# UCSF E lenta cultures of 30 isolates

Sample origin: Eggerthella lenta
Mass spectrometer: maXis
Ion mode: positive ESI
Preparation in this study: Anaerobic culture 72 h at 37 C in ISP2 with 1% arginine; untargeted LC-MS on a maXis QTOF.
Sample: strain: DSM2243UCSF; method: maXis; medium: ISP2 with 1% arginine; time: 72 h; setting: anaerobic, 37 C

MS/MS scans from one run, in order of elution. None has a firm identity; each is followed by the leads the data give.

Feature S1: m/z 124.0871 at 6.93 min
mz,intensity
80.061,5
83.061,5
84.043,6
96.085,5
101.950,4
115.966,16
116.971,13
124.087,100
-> Composition C6H10N3+; not identified further. This scan alone may not settle the call.

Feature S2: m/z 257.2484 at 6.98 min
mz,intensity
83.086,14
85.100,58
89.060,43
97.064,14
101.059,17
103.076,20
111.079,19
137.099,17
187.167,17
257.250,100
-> Composition C16H33O2+; not identified further.

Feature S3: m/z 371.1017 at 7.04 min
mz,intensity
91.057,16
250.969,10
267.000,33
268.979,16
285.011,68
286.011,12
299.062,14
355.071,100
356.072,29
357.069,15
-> Likely siloxane background ion.

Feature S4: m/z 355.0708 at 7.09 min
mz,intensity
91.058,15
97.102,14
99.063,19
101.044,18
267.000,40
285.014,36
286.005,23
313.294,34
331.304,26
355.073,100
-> Small ions: 97.102 C7H13+.

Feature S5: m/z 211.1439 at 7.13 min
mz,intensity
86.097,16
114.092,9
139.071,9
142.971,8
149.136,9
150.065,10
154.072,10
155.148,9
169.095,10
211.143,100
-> Ion formula probably C11H19N2O2+. This scan alone may not settle the call.

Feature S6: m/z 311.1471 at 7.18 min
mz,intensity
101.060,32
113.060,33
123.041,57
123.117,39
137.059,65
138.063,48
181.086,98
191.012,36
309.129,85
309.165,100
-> Small ions: 123.117 C9H15+.

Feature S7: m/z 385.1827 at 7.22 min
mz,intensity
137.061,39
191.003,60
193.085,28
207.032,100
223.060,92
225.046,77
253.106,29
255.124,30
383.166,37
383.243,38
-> Likely siloxane background ion. This scan alone may not settle the call.

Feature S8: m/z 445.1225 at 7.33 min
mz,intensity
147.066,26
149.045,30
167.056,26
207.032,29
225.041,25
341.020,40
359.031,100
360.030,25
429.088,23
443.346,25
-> Ion formula probably C20H26KN2O5S+. This scan alone may not settle the call.

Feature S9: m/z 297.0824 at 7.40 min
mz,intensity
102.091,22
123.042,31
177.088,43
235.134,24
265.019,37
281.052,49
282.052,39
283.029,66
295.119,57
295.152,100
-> Ion formula probably C12H13F3N2NaO2+. This scan alone may not settle the call. Much of the strong signal is not assigned to this ion.

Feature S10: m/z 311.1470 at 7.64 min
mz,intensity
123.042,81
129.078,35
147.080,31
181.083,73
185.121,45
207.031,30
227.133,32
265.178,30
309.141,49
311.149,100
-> Ion formula probably C14H24NaO6+. This scan alone may not settle the call.

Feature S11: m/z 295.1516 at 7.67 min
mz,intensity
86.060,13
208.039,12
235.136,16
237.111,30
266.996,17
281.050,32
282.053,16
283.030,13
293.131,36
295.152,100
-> Small ions: 86.060 C4H8NO+.

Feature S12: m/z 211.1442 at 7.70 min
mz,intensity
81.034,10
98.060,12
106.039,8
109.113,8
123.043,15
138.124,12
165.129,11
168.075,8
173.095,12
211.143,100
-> Ion formula probably C11H19N2O2+.

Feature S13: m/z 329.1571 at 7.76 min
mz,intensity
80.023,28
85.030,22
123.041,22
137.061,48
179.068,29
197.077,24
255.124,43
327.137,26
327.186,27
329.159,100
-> Ion formula probably C14H26NaO7+. Another ion of the same compound would help confirm this.

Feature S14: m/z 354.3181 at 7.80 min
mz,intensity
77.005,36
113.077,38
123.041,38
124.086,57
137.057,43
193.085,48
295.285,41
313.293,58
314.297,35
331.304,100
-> Unknown.

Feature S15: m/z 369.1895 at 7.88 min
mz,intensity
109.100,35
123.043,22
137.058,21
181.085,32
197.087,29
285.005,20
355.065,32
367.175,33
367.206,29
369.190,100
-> Ion formula probably C19H29O7+. The call may need more than this one scan.

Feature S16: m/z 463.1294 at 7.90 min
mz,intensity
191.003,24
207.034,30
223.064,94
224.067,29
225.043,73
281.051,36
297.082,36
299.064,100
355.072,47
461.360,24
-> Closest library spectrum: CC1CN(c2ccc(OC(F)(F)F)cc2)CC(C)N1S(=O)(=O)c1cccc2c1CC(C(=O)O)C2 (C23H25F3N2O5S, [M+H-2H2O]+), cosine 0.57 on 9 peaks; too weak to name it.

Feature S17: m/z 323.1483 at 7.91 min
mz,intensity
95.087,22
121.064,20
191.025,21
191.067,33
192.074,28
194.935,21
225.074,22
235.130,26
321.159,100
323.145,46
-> Ion formula probably C15H24NaO6+. The call may need more than this one scan.

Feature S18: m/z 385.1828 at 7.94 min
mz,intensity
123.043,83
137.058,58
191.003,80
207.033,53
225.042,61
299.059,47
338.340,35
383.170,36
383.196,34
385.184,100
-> Likely siloxane background ion. This scan alone may not settle the call.

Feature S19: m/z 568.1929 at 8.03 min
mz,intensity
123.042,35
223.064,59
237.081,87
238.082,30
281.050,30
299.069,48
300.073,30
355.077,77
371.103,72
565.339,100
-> Likely siloxane background ion. This scan alone may not settle the call.

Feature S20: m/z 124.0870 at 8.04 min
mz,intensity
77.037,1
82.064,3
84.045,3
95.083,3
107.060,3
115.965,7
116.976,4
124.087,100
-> Ion formula probably C6H10N3+.

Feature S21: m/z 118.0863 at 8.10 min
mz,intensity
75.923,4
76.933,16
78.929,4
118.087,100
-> Ion formula probably C5H12NO2+.

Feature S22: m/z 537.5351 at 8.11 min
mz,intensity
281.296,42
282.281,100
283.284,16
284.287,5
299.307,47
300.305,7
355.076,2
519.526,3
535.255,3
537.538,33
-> [M+H]+ of C34H68N2O2; a weak lead is N-[2-(hexadecanoylamino)ethyl]hexadecanamide, CCCCCCCCCCCCCCCC(=O)NCCNC(=O)CCCCCCCCCCCCCCC or something close to it. Likely class: Fatty Acyls.
Candidates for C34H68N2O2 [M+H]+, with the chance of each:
  N-[2-(hexadecanoylamino)ethyl]hexadecanamide, CCCCCCCCCCCCCCCC(=O)NCCNC(=O)CCCCCCCCCCCCCCC (0.66)
  other (0.34)
Peaks:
  537.538 precursor
  299.307 C18H39N2O+
  282.281 C18H36NO+
  281.296 C18H37N2+

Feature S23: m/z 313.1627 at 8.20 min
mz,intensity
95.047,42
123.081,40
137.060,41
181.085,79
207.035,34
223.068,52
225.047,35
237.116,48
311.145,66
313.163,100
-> Ion formula probably C14H26NaO6+. The call may need more than this one scan.

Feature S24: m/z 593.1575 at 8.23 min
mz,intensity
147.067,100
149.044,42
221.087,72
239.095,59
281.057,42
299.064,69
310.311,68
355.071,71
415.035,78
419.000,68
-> Likely siloxane background ion. This scan alone may not settle the call.

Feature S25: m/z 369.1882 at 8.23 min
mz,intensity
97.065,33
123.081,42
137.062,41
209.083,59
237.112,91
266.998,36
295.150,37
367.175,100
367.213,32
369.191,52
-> Small ions: 123.081 C8H11O+, 97.065 C6H9O+.

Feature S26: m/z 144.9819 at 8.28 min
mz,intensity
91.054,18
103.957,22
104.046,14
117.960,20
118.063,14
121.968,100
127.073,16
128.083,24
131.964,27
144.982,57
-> Ion formula probably C2H7ClO3P+. Much of the strong signal is not assigned to this ion.

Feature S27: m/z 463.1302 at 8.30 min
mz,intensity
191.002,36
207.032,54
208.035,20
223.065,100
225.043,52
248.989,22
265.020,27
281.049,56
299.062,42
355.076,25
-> Unknown.

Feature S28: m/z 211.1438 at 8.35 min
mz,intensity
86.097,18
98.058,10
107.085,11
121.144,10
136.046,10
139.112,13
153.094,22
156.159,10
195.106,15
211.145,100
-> Ion formula probably C11H19N2O2+. This scan alone may not settle the call.

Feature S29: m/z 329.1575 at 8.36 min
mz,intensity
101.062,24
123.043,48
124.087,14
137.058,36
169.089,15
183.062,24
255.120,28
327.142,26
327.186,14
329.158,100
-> Ion formula probably C14H26NaO7+. Another ion of the same compound would help confirm this.

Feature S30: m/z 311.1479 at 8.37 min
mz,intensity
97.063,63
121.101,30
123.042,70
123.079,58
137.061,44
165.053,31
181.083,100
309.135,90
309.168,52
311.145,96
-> Small ions: 121.101 C9H13+.

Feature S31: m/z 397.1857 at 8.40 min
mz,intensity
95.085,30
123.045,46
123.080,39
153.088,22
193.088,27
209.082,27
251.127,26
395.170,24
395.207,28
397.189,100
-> Mass differences fit C6H10O4 to 251.127. Small ions: 123.045 C7H7O2+.

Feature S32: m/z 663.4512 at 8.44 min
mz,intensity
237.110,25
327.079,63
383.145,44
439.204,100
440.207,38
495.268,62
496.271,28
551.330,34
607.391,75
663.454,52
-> [M+H]+ of C42H63O4P; a weak lead is Tris(2,4-di-tert-butylphenyl)phosphate, CC(C)(C)c1ccc(OP(=O)(Oc2ccc(C(C)(C)C)cc2C(C)(C)C)Oc2ccc(C(C)(C)C)cc2C(C)(C)C)c(C(C)(C)C)c1 or something close to it. This scan alone may not settle the call.
Candidates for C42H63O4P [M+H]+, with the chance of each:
  Tris(2,4-di-tert-butylphenyl)phosphate, CC(C)(C)c1ccc(OP(=O)(Oc2ccc(C(C)(C)C)cc2C(C)(C)C)Oc2ccc(C(C)(C)C)cc2C(C)(C)C)c(C(C)(C)C)c1 (0.28)
  other (0.72)
Peaks:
  663.454 precursor
  607.391 C38H56O4P+ loss of C4H8
  551.330 C34H48O4P+
  495.268 C30H40O4P+
  439.204 C26H32O4P+
  327.079 C18H16O4P+

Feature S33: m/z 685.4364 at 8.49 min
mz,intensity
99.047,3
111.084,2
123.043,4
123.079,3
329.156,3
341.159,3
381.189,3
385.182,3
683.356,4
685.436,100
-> Composition C42H63NaO4P+; not identified further. Another ion of the same compound would help confirm this.

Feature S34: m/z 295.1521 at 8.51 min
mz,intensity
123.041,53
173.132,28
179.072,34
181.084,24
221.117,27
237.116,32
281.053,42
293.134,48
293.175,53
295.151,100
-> Ion formula probably C14H24NaO5+. The call may need more than this one scan.
